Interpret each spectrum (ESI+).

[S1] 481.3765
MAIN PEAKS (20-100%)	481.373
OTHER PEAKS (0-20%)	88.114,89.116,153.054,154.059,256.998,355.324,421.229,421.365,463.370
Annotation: Mass differences fit H2O to 463.370. Small ions: 88.114 C5H14N+. Elutes at 4.2 min.

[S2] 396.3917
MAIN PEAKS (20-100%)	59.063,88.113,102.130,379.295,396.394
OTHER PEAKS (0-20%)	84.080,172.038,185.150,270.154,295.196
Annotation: Small ions: 88.113 C5H14N+, 84.080 C5H10N+. Elutes at 4.2 min.

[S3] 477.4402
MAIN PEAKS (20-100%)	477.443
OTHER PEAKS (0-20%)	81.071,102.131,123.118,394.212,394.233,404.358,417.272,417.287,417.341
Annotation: Small ions: 81.071 C6H9+. Elutes at 4.2 min.

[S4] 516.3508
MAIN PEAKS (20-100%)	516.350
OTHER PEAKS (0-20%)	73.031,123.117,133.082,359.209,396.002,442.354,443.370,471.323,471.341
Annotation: Mass differences fit C2H2O3 to 442.354. Small ions: 123.117 C9H15+. Elutes at 4.3 min.

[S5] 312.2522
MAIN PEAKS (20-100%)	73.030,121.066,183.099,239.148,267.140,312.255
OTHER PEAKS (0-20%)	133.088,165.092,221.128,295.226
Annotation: Composition C18H34NO3+; not identified further. Elutes at 4.3 min.

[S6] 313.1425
MAIN PEAKS (20-100%)	91.055 [C7H7+],149.023 [C8H5O3+],205.084,313.144 [C19H21O4+ precursor]
OTHER PEAKS (0-20%)	74.035
Annotation: Composition C19H21O4+; not identified further. Class: Benzene and substituted derivatives. Elutes at 4.3 min.

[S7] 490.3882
MAIN PEAKS (20-100%)	100.113 [C6H14N+],490.388 [C30H52NO4+ precursor]
OTHER PEAKS (0-20%)	83.085 [C6H11+],391.290,473.327
Annotation: C30H52NO4+; most likely C30H51NO4 as [M+H]+. No structure assigned. Elutes at 4.3 min.

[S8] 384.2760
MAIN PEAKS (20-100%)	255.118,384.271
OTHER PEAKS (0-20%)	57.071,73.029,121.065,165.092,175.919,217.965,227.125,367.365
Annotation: Small ions: 73.029 C3H5O2+, 57.071 C4H9+. Elutes at 4.4 min.

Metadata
Organism: Homo sapiens
Method: QTOF positive mode
Treatment: before acute exercise
Material: subcutaneous adipose tissue
Dataset: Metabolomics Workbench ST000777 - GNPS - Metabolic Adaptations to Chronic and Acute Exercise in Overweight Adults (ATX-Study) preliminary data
